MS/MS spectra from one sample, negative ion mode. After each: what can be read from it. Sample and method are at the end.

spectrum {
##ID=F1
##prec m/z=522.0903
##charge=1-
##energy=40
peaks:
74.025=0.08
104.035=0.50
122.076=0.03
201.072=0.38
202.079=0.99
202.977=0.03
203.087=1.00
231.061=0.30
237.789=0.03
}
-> Low-mass fragments fit 104.035 C3H6NO3-, 74.025 C2H4NO2-. No confident formula. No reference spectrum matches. Elutes at 280 s.

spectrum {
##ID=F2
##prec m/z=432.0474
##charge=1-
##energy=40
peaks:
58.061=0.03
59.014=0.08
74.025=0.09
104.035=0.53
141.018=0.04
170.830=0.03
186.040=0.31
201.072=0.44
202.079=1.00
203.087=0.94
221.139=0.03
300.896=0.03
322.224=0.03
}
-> Low-mass fragments fit 104.035 C3H6NO3-, 74.025 C2H4NO2-, 59.014 C2H3O2-. No confident formula. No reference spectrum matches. Elutes at 280 s.

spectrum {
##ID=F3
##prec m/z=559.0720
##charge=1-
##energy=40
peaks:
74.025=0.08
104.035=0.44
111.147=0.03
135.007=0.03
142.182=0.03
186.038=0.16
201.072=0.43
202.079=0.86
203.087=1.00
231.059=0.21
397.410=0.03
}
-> Low-mass fragments fit 104.035 C3H6NO3-, 74.025 C2H4NO2-. Ranked ion formulas (unconfirmed): C17H23N2O17S- (86% of fragment height). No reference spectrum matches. Elutes at 280 s.

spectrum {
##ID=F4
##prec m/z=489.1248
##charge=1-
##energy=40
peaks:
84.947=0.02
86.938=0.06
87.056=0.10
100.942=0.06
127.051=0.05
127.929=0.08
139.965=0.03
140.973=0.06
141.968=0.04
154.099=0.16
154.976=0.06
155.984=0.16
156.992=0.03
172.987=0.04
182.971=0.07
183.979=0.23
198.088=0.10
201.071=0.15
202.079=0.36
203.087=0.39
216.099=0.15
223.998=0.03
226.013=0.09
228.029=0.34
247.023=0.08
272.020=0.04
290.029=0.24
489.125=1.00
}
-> Low-mass fragments fit 154.099 C7H12N3O-, 127.051 C5H7N2O2-, 87.056 C3H7N2O-. No confident formula. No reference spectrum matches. Elutes at 285 s.

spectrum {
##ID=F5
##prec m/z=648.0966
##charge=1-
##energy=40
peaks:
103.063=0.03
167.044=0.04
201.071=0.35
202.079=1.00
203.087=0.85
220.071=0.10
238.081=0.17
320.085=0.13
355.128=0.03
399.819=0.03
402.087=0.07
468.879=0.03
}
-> [M+CH3COO]- of C16H25N5O15P2; a weak lead is GDP-L-fucose, CC1OC(OP(=O)(O)OP(=O)(O)OCC2OC(n3cnc4c(=O)[nH]c(N)nc43)C(O)C2O)C(O)C(O)C1O or something close to it. Another ion of the same compound would help confirm this. Elutes at 284 s.
Assigned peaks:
220.071 C3H15N3O6P-

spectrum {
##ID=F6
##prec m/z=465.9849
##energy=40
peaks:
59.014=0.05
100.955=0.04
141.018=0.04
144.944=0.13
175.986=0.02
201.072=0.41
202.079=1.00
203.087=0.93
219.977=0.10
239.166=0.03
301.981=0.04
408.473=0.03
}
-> Low-mass fragments fit 59.014 C2H3O2-. Ranked ion formulas (unconfirmed): C23H14BrClNO3- (69% of fragment height). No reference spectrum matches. Elutes at 282 s.

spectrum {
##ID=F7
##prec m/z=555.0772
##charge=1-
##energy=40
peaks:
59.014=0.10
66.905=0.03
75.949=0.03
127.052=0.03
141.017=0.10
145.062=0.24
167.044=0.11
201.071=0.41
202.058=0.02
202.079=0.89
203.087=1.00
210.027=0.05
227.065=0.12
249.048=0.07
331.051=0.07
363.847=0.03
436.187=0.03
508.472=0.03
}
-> Low-mass fragments fit 145.062 C5H9N2O3-, 59.014 C2H3O2-. No confident formula. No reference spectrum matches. Elutes at 273 s.

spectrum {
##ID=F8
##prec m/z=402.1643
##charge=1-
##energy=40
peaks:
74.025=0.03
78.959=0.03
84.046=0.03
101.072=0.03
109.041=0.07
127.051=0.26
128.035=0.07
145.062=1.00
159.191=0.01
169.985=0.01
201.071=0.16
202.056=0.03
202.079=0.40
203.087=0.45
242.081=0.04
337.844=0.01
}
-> Low-mass fragments fit 145.062 C5H9N2O3-, 128.035 C5H6NO3-, 127.051 C5H7N2O2-, 109.041 C5H5N2O-. Ranked ion formulas (unconfirmed): C16H20N9O4- (87% of fragment height). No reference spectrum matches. Elutes at 277 s.

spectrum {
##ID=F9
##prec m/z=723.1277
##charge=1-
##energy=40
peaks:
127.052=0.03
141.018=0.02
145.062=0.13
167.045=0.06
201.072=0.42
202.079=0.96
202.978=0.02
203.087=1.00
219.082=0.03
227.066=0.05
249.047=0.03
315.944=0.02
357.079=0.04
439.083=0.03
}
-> Low-mass fragments fit 145.062 C5H9N2O3-. Ranked ion formulas (unconfirmed): C20H33N6O19P2- (100% of fragment height). The first would be C20H34N6O19P2 as [M-H]-. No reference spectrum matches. Elutes at 273 s.

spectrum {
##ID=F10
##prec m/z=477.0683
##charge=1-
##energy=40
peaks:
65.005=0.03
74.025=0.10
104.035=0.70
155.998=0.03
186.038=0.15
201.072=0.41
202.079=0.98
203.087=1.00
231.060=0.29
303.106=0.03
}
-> Low-mass fragments fit 104.035 C3H6NO3-, 74.025 C2H4NO2-. No confident formula. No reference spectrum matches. Elutes at 280 s.

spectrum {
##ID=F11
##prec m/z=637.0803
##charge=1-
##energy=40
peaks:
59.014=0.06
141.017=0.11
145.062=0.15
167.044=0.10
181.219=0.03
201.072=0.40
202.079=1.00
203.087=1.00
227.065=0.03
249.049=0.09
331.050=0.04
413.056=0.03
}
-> Low-mass fragments fit 145.062 C5H9N2O3-, 59.014 C2H3O2-. No confident formula. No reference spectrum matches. Elutes at 274 s.

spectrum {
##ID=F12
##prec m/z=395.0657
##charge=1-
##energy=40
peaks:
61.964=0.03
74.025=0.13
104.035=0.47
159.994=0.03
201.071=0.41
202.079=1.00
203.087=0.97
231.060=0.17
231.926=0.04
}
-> Low-mass fragments fit 104.035 C3H6NO3-, 74.025 C2H4NO2-. No confident formula. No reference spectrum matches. Elutes at 280 s.

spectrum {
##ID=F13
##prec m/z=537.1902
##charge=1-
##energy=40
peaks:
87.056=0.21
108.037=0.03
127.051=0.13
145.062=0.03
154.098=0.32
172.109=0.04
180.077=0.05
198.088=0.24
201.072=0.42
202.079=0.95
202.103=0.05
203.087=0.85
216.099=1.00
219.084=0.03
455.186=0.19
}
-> Low-mass fragments fit 154.098 C7H12N3O-, 127.051 C5H7N2O2-, 87.056 C3H7N2O-. No confident formula. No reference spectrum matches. Elutes at 285 s.

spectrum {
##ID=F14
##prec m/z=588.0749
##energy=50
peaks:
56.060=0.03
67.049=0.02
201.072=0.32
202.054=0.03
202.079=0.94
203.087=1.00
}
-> Ion C16H24N5O15P2-, likely [M-H]- of C16H25N5O15P2; structure open. Elutes at 285 s.
Candidates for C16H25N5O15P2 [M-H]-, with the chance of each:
GDP-L-fucose, CC1OC(OP(=O)(O)OP(=O)(O)OCC2OC(n3cnc4c(=O)[nH]c(N)nc43)C(O)C2O)C(O)C(O)C1O: 0.30
not listed: 0.70

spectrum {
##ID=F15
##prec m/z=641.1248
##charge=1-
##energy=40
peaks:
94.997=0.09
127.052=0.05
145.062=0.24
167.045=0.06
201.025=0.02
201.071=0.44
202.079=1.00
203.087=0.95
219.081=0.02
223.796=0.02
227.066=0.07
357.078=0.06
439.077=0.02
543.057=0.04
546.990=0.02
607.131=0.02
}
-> Low-mass fragments fit 145.062 C5H9N2O3-, 127.052 C5H7N2O2-. No confident formula. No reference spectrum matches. Elutes at 272 s.

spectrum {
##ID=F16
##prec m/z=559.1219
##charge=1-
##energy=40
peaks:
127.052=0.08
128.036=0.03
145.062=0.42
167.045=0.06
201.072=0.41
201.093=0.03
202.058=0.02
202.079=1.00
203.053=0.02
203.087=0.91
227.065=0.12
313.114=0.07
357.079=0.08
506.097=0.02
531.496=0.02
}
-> Low-mass fragments fit 145.062 C5H9N2O3-, 127.052 C5H7N2O2-. No confident formula. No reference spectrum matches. Elutes at 272 s.

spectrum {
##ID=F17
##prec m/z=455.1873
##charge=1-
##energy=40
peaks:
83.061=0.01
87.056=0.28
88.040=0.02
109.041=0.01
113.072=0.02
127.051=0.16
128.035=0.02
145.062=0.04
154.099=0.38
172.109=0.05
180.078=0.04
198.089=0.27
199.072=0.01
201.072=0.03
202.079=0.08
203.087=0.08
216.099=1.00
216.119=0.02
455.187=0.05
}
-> Low-mass fragments fit 154.099 C7H12N3O-, 127.051 C5H7N2O2-, 87.056 C3H7N2O-. No confident formula. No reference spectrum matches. Elutes at 284 s.

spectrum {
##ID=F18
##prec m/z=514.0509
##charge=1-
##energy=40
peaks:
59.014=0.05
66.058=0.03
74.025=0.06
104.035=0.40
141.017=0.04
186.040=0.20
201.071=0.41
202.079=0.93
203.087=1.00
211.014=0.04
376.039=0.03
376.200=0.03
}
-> Low-mass fragments fit 104.035 C3H6NO3-, 74.025 C2H4NO2-, 59.014 C2H3O2-. No confident formula. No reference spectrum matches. Elutes at 281 s.

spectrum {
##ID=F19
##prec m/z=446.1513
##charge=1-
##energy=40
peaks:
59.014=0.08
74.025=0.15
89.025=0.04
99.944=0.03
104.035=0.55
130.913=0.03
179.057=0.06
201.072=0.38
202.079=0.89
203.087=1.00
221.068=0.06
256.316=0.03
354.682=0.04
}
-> Low-mass fragments fit 104.035 C3H6NO3-, 74.025 C2H4NO2-, 59.014 C2H3O2-. Ranked ion formulas (unconfirmed): C28H20N3O3- (74% of fragment height). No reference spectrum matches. Elutes at 279 s.

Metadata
Mass spectrometer: Thermo Orbitrap Exploris 120
Run type: pooled QC
Sample: chromatography: HILIC; Atlantis Premier BEH Z-HILIC Column (2.1 × 100 mm, 1.7 μm); material: Colon
Dataset: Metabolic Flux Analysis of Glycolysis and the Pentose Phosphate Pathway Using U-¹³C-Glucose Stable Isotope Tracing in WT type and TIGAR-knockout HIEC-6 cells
